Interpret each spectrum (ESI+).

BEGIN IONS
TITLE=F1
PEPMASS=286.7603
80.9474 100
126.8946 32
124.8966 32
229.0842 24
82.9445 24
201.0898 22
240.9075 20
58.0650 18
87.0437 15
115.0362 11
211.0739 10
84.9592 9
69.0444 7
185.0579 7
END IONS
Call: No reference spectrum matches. No confident formula. Low-mass fragments fit 69.0444 C3H5N2+, 58.0650 C3H8N+. Retention time: 40 s.

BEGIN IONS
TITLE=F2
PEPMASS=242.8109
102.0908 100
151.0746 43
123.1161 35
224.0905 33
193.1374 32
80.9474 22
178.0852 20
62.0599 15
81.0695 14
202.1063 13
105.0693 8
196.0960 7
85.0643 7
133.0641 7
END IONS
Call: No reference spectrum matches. No confident formula. Retention time: 40 s.

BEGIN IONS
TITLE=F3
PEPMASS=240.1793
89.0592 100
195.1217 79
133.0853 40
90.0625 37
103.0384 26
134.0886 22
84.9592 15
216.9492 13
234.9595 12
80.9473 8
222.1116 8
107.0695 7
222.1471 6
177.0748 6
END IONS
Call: [M+NH4]+ of C10H22O5; best candidate, uncertain: 3,6,9,12-Tetraoxatetradecan-1-ol, CCOCCOCCOCCOCCO. This spectrum alone may not be enough to confirm it. Estimated probability 0.50. Retention time: 42 s.
Annotated peaks: m/z 195.1217 C8H19O5+ loss of C2H7N | m/z 107.0695 C4H11O3+ | m/z 103.0384 C4H7O3+ | m/z 89.0592 C4H9O2+
Ranked candidates for C10H22O5 [M+NH4]+: 50% 3,6,9,12-Tetraoxatetradecan-1-ol, CCOCCOCCOCCOCCO | 50% other

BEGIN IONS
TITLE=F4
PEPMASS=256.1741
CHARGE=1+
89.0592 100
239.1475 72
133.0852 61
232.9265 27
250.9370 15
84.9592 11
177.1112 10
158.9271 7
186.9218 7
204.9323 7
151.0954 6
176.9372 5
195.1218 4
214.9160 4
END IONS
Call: Likely pentaethylene glycol, OCCOCCOCCOCCOCCO or a close isomer (C10H22O6, [M+NH4]+). Likely class: Organooxygen compounds. Estimated probability 0.78. Retention time: 43 s.
Annotated peaks: m/z 239.1475 C10H23O6+ loss of NH3 | m/z 195.1218 C8H19O5+ loss of C2H7NO | m/z 177.1112 C8H17O4+ loss of C2H9NO2 | m/z 151.0954 C6H15O4+ | m/z 133.0852 C6H13O3+ | m/z 89.0592 C4H9O2+
Ranked candidates for C10H22O6 [M+NH4]+: 41% pentaethylene glycol, OCCOCCOCCOCCOCCO | 59% other

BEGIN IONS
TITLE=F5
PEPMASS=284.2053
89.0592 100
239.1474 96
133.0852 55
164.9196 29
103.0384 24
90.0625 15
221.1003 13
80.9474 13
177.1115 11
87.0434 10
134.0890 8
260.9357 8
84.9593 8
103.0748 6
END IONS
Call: C12H30NO6+; most likely C12H26O6 as [M+NH4]+. No structure assigned. Likely class: Organooxygen compounds. Estimated probability 0.84. Retention time: 44 s.
Annotated peaks: m/z 239.1474 C10H23O6+ loss of C2H7N | m/z 133.0852 C6H13O3+ | m/z 103.0748 C5H11O2+ | m/z 103.0384 C4H7O3+ | m/z 89.0592 C4H9O2+ | m/z 87.0434 C4H7O2+
Ranked candidates for C12H26O6 [M+NH4]+: 16% 3,6,9,12,15-Pentaoxaheptadecan-1-ol, CCOCCOCCOCCOCCOCCO | 84% other

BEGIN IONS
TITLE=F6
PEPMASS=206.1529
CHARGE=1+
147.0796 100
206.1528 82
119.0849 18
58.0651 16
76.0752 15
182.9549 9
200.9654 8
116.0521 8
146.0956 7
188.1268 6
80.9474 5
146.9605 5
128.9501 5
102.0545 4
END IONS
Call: C13H20NO+; most likely C13H19NO as [M+H]+. No structure assigned. Estimated probability 0.86. Retention time: 44 s.
Annotated peaks: m/z 206.1528 C13H20NO+ precursor | m/z 147.0796 C10H11O+ loss of C3H9N | m/z 146.0956 C10H12N+ loss of C3H8O | m/z 119.0849 C9H11+ loss of C4H9NO | m/z 76.0752 C3H10NO+ | m/z 58.0651 C3H8N+
Ranked candidates for C13H19NO [M+H]+: 20% CCCNC1CCc2c(O)cccc2C1 | 80% other

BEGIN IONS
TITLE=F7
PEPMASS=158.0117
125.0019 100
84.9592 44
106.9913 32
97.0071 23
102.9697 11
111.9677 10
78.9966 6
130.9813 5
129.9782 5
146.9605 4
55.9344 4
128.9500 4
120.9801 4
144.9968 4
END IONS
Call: Probably not a sample metabolite as such: calcium adduct ion, CaC4H8NO3+. Estimated probability 0.75. Retention time: 50 s.

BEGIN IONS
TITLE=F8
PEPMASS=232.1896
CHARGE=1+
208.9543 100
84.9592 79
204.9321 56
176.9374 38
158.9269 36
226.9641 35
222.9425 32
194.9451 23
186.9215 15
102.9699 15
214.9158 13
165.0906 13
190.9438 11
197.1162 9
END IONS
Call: Tentative composition C12H26NO3+. This spectrum alone may not be enough to confirm it. Much of the strong signal is not assigned to this ion. Retention time: 53 s.

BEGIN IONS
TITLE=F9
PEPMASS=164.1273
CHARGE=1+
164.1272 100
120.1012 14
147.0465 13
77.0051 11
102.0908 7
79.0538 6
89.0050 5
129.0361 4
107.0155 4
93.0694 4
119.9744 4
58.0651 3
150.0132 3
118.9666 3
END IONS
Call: Tentative composition C7H18NO3+. Retention time: 54 s.

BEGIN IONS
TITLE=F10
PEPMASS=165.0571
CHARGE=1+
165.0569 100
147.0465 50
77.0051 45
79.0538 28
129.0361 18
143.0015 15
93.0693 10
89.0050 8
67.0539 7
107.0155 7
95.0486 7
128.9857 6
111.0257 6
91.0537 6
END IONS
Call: C6H13O3S+; most likely C6H12O3S as [M+H]+. No structure assigned. Estimated probability 0.76. Retention time: 55 s.
Annotated peaks: m/z 165.0569 C6H13O3S+ precursor | m/z 147.0465 C6H11O2S+ loss of H2O | m/z 129.0361 C6H9OS+ loss of 2 H2O | m/z 111.0257 C6H7S+ loss of 3 H2O | m/z 107.0155 C3H7O2S+ loss of C3H6O | m/z 95.0486 C6H7O+ loss of H6O2S | m/z 89.0050 C3H5OS+ loss of C3H8O2 | m/z 79.0538 C6H7+ loss of H6O3S | m/z 77.0051 C2H5OS+ loss of C4H8O2 | m/z 67.0539 C5H7+ loss of CH6O3S

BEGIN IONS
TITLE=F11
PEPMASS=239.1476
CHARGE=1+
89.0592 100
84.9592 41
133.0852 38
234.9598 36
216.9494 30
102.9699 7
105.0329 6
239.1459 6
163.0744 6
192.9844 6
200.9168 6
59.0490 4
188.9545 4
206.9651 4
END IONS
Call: Likely pentaethylene glycol, OCCOCCOCCOCCOCCO or a close isomer (C10H22O6, [M+H]+). Likely class: Organooxygen compounds. Estimated probability 0.81. Retention time: 57 s.
Annotated peaks: m/z 239.1459 C10H23O6+ precursor | m/z 133.0852 C6H13O3+ | m/z 105.0329 C7H5O+ | m/z 89.0592 C4H9O2+ | m/z 59.0490 C3H7O+
Ranked candidates for C10H22O6 [M+H]+: 42% pentaethylene glycol, OCCOCCOCCOCCOCCO | 58% other

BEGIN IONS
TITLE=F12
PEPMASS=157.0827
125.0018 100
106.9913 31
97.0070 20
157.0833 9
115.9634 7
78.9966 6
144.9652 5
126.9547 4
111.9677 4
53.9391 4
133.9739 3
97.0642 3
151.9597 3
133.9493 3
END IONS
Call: Tentative composition C6H14NaO3+. This spectrum alone may not be enough to confirm it. Much of the strong signal is not assigned to this ion. Retention time: 69 s.

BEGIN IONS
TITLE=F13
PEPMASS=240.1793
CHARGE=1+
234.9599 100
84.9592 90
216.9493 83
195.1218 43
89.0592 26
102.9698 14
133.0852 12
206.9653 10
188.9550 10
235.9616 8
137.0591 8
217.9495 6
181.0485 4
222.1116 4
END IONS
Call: C10H26NO5+; most likely C10H22O5 as [M+NH4]+. No structure assigned. Much of the strong signal is not assigned to this ion. Retention time: 76 s.

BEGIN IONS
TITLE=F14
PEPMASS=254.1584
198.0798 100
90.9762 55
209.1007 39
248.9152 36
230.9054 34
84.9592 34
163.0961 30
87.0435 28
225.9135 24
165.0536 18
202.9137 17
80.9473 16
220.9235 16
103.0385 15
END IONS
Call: Tentative composition C10H24NO6+. This spectrum alone may not be enough to confirm it. Much of the strong signal is not assigned to this ion. Retention time: 106 s.

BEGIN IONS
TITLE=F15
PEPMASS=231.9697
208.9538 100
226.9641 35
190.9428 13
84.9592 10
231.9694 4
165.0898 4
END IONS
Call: Reads as inorganic or metal-containing ion. Estimated probability 0.80. Retention time: 115 s.

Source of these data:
Run type: blank
Method: laboratory 30
Study: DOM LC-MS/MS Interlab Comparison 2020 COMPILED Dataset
